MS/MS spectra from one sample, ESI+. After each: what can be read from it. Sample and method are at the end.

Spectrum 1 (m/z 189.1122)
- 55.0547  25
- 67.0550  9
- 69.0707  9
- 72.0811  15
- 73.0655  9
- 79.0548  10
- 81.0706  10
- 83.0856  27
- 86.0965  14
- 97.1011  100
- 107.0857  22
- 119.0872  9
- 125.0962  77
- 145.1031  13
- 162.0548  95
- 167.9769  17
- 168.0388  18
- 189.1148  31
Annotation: Neutral losses: CH2O2 + H2O to 125.0962. Low-mass fragments fit 97.1011 C7H13+, 86.0965 C5H12N+, 83.0856 C6H11+, 81.0706 C6H9+, 73.0655 C4H9O+, 72.0811 C4H10N+, 69.0707 C5H9+, 67.0550 C5H7+, 55.0547 C4H7+. Elutes at 2.8 min.

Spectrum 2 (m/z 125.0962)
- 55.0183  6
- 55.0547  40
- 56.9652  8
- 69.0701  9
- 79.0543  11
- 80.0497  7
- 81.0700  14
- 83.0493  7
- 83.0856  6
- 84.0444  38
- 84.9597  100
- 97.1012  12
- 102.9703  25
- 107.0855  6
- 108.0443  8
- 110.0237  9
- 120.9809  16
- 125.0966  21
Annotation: Likely formula C8H12O ([M+H]+, ion C8H13O+). Much of the strong signal is not assigned to this ion. Elutes at 2.8 min.

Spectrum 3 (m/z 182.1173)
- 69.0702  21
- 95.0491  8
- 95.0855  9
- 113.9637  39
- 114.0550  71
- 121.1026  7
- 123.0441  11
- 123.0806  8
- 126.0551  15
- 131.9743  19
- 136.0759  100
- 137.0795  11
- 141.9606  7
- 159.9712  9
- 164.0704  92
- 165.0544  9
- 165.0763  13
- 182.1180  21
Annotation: Likely formula C10H15NO2 ([M+H]+, ion C10H16NO2+). Elutes at 2.8 min.
Assigned peaks: m/z 69.0702 C5H9+; m/z 95.0491 C6H7O+ (C4H9NO lost); m/z 95.0855 C7H11+ (C3H5NO2 lost); m/z 114.0550 C5H8NO2+ (C5H8 lost); m/z 123.0441 C7H7O2+ (C3H9N lost); m/z 123.0806 C8H11O+ (C2H5NO lost); m/z 126.0551 C6H8NO2+ (C4H8 lost); m/z 136.0759 C8H10NO+ (C2H6O lost); m/z 182.1180 C10H16NO2+ precursor

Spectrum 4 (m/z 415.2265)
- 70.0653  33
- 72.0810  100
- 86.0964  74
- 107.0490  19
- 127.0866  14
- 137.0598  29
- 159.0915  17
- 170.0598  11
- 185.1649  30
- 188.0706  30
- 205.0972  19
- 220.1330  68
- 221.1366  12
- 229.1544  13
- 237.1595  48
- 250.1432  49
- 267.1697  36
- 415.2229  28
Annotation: Tentative formulas, best first: C20H35N2O5S+ (score 0.21, explains 100%). Low-mass fragments fit 159.0915 C10H11N2+, 86.0964 C5H12N+, 72.0810 C4H10N+, 70.0653 C4H8N+. Elutes at 2.9 min.

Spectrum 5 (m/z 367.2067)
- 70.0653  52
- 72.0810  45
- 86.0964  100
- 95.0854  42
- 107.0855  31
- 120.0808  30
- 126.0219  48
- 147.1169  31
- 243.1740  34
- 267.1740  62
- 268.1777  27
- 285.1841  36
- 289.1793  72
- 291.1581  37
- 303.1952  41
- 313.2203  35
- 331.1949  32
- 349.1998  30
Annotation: Low-mass fragments fit 147.1169 C11H15+, 120.0808 C8H10N+, 107.0855 C8H11+, 95.0854 C7H11+, 86.0964 C5H12N+, 72.0810 C4H10N+, 70.0653 C4H8N+. Elutes at 2.9 min.

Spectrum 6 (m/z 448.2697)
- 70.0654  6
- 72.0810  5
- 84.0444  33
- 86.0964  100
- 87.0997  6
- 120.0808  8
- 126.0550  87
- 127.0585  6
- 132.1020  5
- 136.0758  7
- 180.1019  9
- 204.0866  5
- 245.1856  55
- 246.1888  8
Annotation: Low-mass fragments fit 120.0808 C8H10N+, 86.0964 C5H12N+, 84.0444 C4H6NO+, 70.0654 C4H8N+. Elutes at 2.9 min.

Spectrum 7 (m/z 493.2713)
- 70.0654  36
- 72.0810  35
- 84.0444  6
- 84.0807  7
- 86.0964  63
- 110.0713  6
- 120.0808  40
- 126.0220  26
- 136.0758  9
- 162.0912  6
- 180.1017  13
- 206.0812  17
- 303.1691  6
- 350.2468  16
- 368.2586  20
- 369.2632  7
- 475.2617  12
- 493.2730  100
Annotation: Tentative formulas, best first: C29H37N2O5+ (score 0.45, explains 93%); C26H41N2O5S+ (score 0.26, explains 97%). Neutral losses: H2O to 475.2617. Low-mass fragments fit 120.0808 C8H10N+, 86.0964 C5H12N+, 84.0807 C5H10N+, 84.0444 C4H6NO+, 72.0810 C4H10N+, 70.0654 C4H8N+. Elutes at 2.9 min.

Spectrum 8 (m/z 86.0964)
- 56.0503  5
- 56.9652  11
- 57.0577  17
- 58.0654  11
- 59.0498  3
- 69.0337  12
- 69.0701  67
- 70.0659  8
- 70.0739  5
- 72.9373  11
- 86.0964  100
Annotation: Likely formula C5H11N ([M+H]+, ion C5H12N+). Elutes at 2.9 min.
Chance of each structure for C5H11N [M+H]+: Piperidine, C1CCNCC1 0.16; pentan-2-imine, CCCC(C)=N 0.04; 2-Methylpyrrolidine, CC1CCCN1 0.03; none of these 0.77
Assigned peaks: m/z 56.0503 C3H6N+ (C2H6 lost); m/z 58.0654 C3H8N+ (C2H4 lost); m/z 69.0701 C5H9+ (NH3 lost); m/z 70.0659 C4H8N+ (CH4 lost); m/z 86.0964 C5H12N+ precursor

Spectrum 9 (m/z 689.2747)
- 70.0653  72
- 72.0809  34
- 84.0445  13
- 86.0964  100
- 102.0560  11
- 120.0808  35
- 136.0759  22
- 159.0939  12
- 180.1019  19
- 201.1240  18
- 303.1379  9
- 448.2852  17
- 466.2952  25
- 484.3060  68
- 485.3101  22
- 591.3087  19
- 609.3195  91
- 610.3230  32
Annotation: Neutral losses: SO3 to 609.3195. Low-mass fragments fit 120.0808 C8H10N+, 102.0560 C4H8NO2+, 86.0964 C5H12N+, 84.0445 C4H6NO+, 72.0809 C4H10N+, 70.0653 C4H8N+. Elutes at 2.9 min.

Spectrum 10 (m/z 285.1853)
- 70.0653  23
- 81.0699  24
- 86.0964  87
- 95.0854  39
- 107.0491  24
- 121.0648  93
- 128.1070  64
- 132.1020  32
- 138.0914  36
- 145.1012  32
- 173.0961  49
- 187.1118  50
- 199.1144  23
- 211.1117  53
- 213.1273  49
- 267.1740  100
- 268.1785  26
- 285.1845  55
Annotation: Neutral losses: H2O to 267.1740. Low-mass fragments fit 145.1012 C11H13+, 95.0854 C7H11+, 86.0964 C5H12N+, 81.0699 C6H9+, 70.0653 C4H8N+. Elutes at 2.9 min.

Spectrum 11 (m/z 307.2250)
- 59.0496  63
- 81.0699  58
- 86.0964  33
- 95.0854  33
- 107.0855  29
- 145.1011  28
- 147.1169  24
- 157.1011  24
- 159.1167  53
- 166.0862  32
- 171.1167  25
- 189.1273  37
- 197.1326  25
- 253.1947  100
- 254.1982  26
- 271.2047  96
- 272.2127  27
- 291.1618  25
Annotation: Neutral losses: 2 H2O to 271.2047, 3 H2O to 253.1947. Low-mass fragments fit 159.1167 C12H15+, 147.1169 C11H15+, 145.1011 C11H13+, 107.0855 C8H11+, 95.0854 C7H11+, 86.0964 C5H12N+, 81.0699 C6H9+, 59.0496 C3H7O+. Elutes at 2.9 min.

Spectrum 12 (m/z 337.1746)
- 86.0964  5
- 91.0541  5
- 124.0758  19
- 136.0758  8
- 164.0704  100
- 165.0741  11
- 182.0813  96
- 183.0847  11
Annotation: Likely formula C17H24N2O5 ([M+H]+, ion C17H25N2O5+). This scan alone may not settle the call. Elutes at 2.9 min.
Assigned peaks: m/z 86.0964 C5H12N+; m/z 91.0541 C7H7+; m/z 124.0758 C7H10NO+; m/z 136.0758 C8H10NO+; m/z 164.0704 C9H10NO2+; m/z 182.0813 C9H12NO3+

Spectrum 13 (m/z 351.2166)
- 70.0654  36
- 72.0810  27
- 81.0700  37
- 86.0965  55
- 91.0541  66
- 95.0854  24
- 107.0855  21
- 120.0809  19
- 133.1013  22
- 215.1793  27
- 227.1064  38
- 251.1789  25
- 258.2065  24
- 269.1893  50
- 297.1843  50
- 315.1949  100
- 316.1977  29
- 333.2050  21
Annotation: Neutral losses: H2O to 333.2050, 2 H2O to 315.1949, 3 H2O to 297.1843. Low-mass fragments fit 133.1013 C10H13+, 120.0809 C8H10N+, 107.0855 C8H11+, 95.0854 C7H11+, 91.0541 C7H7+, 86.0965 C5H12N+, 81.0700 C6H9+, 72.0810 C4H10N+, 70.0654 C4H8N+. Elutes at 2.9 min.

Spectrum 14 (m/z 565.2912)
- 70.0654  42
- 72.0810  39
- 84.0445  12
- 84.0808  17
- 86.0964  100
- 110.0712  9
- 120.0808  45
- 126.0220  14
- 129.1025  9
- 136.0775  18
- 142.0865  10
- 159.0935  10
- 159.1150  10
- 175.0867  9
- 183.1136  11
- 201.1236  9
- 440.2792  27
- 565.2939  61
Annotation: Low-mass fragments fit 120.0808 C8H10N+, 86.0964 C5H12N+, 84.0808 C5H10N+, 84.0445 C4H6NO+, 72.0810 C4H10N+, 70.0654 C4H8N+. Elutes at 2.9 min.

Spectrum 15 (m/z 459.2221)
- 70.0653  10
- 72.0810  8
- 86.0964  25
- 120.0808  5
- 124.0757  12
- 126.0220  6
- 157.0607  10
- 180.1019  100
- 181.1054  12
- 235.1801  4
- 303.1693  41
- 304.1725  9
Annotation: Low-mass fragments fit 86.0964 C5H12N+, 72.0810 C4H10N+, 70.0653 C4H8N+. Elutes at 2.9 min.

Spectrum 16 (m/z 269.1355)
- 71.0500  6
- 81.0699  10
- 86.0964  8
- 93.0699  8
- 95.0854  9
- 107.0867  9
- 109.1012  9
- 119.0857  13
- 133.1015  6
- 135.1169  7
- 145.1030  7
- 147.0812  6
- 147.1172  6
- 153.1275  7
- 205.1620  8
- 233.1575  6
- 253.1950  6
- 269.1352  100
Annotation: Low-mass fragments fit 133.1015 C10H13+, 119.0857 C9H11+, 109.1012 C8H13+, 107.0867 C8H11+, 95.0854 C7H11+, 93.0699 C7H9+, 86.0964 C5H12N+, 81.0699 C6H9+, 71.0500 C4H7O+. Elutes at 2.9 min.

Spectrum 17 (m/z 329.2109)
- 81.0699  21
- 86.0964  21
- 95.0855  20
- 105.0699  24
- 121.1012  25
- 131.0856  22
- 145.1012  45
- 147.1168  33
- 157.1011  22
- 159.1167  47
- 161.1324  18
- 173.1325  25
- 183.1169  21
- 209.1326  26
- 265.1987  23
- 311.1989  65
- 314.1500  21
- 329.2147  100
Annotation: Neutral losses: H2O to 311.1989. Low-mass fragments fit 173.1325 C13H17+, 161.1324 C12H17+, 159.1167 C12H15+, 157.1011 C12H13+, 147.1168 C11H15+, 145.1012 C11H13+, 131.0856 C10H11+, 121.1012 C9H13+, 105.0699 C8H9+, 95.0855 C7H11+, 86.0964 C5H12N+, 81.0699 C6H9+. Elutes at 2.9 min.

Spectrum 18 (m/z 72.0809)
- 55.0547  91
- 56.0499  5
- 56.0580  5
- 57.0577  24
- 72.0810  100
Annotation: Composition C4H10N+; not identified further. Elutes at 2.9 min.
Assigned peaks: m/z 55.0547 C4H7+ (NH3 lost); m/z 56.0499 C3H6N+ (CH4 lost); m/z 72.0810 C4H10N+ precursor

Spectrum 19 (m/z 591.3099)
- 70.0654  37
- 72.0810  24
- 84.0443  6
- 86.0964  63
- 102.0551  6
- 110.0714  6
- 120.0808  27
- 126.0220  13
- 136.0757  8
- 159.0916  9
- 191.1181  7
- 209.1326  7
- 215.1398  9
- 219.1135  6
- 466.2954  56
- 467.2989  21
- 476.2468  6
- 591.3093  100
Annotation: Composition C31H47N2O7S+; not identified further. This scan alone may not settle the call. Elutes at 2.9 min.
Assigned peaks: m/z 70.0654 C4H8N+; m/z 72.0810 C4H10N+; m/z 84.0443 C4H6NO+; m/z 86.0964 C5H12N+; m/z 102.0551 C4H8NO2+; m/z 120.0808 C8H10N+; m/z 126.0220 C2H8NO3S+; m/z 136.0757 C8H10NO+; m/z 159.0916 C10H11N2+; m/z 191.1181 C11H15N2O+; m/z 215.1398 C10H19N2O3+; m/z 219.1135 C12H15N2O2+; m/z 476.2468 C26H38NO5S+; m/z 591.3093 C31H47N2O7S+ precursor

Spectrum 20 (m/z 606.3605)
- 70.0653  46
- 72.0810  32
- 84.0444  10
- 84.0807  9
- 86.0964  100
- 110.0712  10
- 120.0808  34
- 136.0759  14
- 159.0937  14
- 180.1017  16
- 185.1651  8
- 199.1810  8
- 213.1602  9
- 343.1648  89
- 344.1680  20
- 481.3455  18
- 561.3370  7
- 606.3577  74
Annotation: Low-mass fragments fit 120.0808 C8H10N+, 86.0964 C5H12N+, 84.0807 C5H10N+, 84.0444 C4H6NO+, 72.0810 C4H10N+, 70.0653 C4H8N+. Elutes at 2.9 min.

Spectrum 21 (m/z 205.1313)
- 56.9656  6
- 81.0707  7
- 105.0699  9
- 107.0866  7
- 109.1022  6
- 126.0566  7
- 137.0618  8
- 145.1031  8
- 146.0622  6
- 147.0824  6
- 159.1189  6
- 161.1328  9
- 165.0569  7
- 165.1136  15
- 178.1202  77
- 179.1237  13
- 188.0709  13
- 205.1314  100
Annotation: Ion formula probably C10H18N2NaO+. This scan alone may not settle the call. Elutes at 3.0 min.
Assigned peaks: m/z 81.0707 C6H9+; m/z 105.0699 C8H9+; m/z 107.0866 C8H11+ (C2H7N2NaO lost); m/z 109.1022 C8H13+ (C2H5N2NaO lost); m/z 165.1136 C10H15NO+•; m/z 178.1202 C9H17NNaO+ (HCN lost); m/z 205.1314 C10H18N2NaO+ precursor

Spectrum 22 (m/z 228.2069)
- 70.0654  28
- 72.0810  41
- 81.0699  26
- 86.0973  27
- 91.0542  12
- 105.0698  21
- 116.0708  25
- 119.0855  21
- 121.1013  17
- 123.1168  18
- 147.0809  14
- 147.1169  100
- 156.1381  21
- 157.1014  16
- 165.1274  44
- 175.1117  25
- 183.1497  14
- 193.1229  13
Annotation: Ion formula probably C12H26N3O+. This spectrum alone may not be enough to confirm it. Elutes at 3.0 min.
Assigned peaks: m/z 70.0654 C4H8N+; m/z 72.0810 C4H10N+; m/z 81.0699 C6H9+; m/z 86.0973 C5H12N+; m/z 91.0542 C7H7+; m/z 105.0698 C8H9+; m/z 119.0855 C9H11+; m/z 121.1013 C9H13+; m/z 123.1168 C9H15+; m/z 156.1381 C9H18NO+ (C3H8N2 lost); m/z 183.1497 C10H19N2O+ (C2H7N lost)

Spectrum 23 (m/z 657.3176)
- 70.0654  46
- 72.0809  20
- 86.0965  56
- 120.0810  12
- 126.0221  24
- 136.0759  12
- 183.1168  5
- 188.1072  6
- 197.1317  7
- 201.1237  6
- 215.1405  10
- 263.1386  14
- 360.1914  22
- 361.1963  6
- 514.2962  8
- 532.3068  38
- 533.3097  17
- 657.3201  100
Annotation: Low-mass fragments fit 120.0810 C8H10N+, 86.0965 C5H12N+, 72.0809 C4H10N+, 70.0654 C4H8N+. Elutes at 3.0 min.

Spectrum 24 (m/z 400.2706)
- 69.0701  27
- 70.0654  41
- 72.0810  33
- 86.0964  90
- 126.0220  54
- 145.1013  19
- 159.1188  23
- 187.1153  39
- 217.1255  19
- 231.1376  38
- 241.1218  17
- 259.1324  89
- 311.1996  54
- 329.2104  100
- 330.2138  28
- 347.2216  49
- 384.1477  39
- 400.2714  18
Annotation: Ion formula probably C21H38NO6+. Class: Steroids and steroid derivatives. This scan alone may not settle the call. Elutes at 3.0 min.
Assigned peaks: m/z 69.0701 C5H9+; m/z 145.1013 C11H13+; m/z 311.1996 C21H27O2+ (H11NO4 lost); m/z 329.2104 C21H29O3+ (H9NO3 lost); m/z 347.2216 C21H31O4+ (2 H2O + NH3 lost); m/z 400.2714 C21H38NO6+ precursor

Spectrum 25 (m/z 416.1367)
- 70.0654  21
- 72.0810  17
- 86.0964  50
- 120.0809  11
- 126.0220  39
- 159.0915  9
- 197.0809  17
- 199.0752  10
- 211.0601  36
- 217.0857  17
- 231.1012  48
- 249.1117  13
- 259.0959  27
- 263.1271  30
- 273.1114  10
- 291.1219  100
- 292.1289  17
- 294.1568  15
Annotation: Likely formula C18H25NO8S ([M+H]+, ion C18H26NO8S+). Elutes at 3.0 min.
Chance of each structure for C18H25NO8S [M+H]+: COC1=C(OC)C(=O)C(CC=C(C)CCC(=O)NCCS(=O)(=O)O)=C(C)C1=O (in silico) 0.21; none of these 0.79
Assigned peaks: m/z 70.0654 C4H8N+; m/z 72.0810 C4H10N+; m/z 86.0964 C5H12N+; m/z 120.0809 C8H10N+; m/z 126.0220 C2H8NO3S+; m/z 197.0809 C10H13O4+; m/z 199.0752 C13H11O2+; m/z 211.0601 C10H11O5+; m/z 217.0857 C13H13O3+; m/z 231.1012 C14H15O3+; m/z 249.1117 C14H17O4+; m/z 259.0959 C15H15O4+; m/z 263.1271 C15H19O4+; m/z 273.1114 C16H17O4+; m/z 291.1219 C16H19O5+; m/z 292.1289 C16H20O5+•

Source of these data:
Organism or sample type: Mus musculus
Mass spectrometer: Q-Exactive
Preparation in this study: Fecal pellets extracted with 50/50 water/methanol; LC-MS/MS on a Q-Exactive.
Run details: time: collection 13; setting: On counter; cage: 8; material: feces; genotype: LDLR knockout; medium: high-fat diet; treatment: room air control; extract: 50/50 water/methanol; latitude and longitude as deposited: 32.84 N, 117.26 W; dose: 6 weeks
Dataset: Mouse Fecal Metabolites
